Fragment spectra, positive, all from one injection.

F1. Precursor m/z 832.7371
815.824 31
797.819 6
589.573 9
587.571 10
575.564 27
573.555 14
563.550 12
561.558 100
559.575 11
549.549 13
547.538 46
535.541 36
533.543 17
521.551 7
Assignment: Best ion formula, uncertain: C52H98NO6+. Retention time: 1629 s.

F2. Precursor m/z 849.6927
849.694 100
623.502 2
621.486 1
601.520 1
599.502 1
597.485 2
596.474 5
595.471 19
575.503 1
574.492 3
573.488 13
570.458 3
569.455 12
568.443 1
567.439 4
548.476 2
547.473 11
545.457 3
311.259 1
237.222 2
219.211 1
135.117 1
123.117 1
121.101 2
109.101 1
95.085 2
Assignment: Best ion formula, uncertain: C53H94NaO6+. Retention time: 1612 s.
Peak formulas, by exact mass: 95.085 C7H11+; 109.101 C8H13+; 121.101 C9H13+; 123.117 C9H15+; 135.117 C10H15+; 219.211 C16H27+; 237.222 C16H29O+; 311.259 C19H35O3+; 545.457 C35H61O4+; 547.473 C35H63O4+; 573.488 C37H65O4+; 597.485 C37H66NaO4+; 601.520 C39H69O4+; 621.486 C39H66NaO4+; 849.694 C53H94NaO6+ (precursor)

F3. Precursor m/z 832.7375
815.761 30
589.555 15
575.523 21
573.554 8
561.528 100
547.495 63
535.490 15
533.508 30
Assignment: Best ion formula, uncertain: C52H98NO6+. Retention time: 1620 s.

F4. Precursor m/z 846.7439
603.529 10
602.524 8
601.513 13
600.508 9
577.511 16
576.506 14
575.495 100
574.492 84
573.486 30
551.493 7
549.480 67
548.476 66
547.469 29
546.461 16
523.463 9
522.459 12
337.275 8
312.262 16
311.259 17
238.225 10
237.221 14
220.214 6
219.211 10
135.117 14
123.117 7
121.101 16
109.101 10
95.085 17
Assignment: Best ion formula, uncertain: C53H98NO6+. The selected precursor is its M+2 isotope peak. Retention time: 1617 s.

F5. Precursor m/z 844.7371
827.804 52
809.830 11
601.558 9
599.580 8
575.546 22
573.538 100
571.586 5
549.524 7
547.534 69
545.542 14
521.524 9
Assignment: The ion is C53H98NO6+. A better scan would help confirm this. Retention time: 1617 s.

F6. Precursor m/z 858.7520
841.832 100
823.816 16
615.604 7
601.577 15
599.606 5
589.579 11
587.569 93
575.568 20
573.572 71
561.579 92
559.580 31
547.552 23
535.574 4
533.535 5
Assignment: Best ion formula, uncertain: C54H100NO6+. Retention time: 1625 s.

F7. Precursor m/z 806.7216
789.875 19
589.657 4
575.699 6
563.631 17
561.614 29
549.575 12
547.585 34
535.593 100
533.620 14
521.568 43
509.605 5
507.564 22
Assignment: Best ion formula, uncertain: C50H96NO6+. A better scan would help confirm this. Retention time: 1618 s.

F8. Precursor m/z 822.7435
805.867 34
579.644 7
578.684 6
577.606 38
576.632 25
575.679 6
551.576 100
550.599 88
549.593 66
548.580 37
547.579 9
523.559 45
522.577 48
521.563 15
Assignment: Best ion formula, uncertain: C51H98NO6+. The selected precursor is its M+2 isotope peak. Retention time: 1633 s.

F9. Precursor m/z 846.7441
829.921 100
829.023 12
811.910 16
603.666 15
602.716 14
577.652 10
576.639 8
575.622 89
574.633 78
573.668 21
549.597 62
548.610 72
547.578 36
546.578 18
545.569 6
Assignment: Best ion formula, uncertain: C53H98NO6+. The selected precursor is its M+2 isotope peak. Retention time: 1608 s.

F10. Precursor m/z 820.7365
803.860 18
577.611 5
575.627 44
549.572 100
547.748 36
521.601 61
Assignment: Best ion formula, uncertain: C51H98NO6+. A better scan would help confirm this. Retention time: 1631 s.

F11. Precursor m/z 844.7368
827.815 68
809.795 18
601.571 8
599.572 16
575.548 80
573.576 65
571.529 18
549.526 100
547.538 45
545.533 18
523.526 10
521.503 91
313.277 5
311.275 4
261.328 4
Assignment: Best ion formula, uncertain: C53H98NO6+. Retention time: 1626 s.

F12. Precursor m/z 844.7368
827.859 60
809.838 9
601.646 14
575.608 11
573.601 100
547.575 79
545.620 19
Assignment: Best ion formula, uncertain: C53H98NO6+. A better scan would help confirm this. Retention time: 1607 s.

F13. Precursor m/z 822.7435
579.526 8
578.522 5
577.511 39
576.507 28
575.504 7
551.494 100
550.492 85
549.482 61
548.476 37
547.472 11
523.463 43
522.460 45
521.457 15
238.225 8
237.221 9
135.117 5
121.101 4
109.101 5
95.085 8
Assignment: Best ion formula, uncertain: C51H98NO6+. The selected precursor is its M+2 isotope peak. Retention time: 1633 s.

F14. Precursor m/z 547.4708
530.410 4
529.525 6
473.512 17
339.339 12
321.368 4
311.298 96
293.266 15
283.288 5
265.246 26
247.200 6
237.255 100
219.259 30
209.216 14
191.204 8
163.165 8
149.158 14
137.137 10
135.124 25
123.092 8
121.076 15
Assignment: The ion is C35H63O4+. A better scan would help confirm this. Much of the strong signal is not assigned to this ion. Retention time: 1603 s.

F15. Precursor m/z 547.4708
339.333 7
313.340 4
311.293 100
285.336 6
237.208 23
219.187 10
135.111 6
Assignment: Best ion formula, uncertain: C35H63O4+. A better scan would help confirm this. Retention time: 1612 s.

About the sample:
Species: Homo sapiens
Mass spectrometer: LTQ Orbitrap Velos
Sample metadata: material: hepatocarcinoma cell line cells; time: 24 h; extract: chloroform/methanol lipid phase (MPLEx); treatment: mock infection (no virus); method: lipidomics LC-MS/MS positive mode, LTQ Orbitrap Velos
Title: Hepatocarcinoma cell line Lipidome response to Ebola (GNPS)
Tags: omics, lipidomics, Ebola
MassIVE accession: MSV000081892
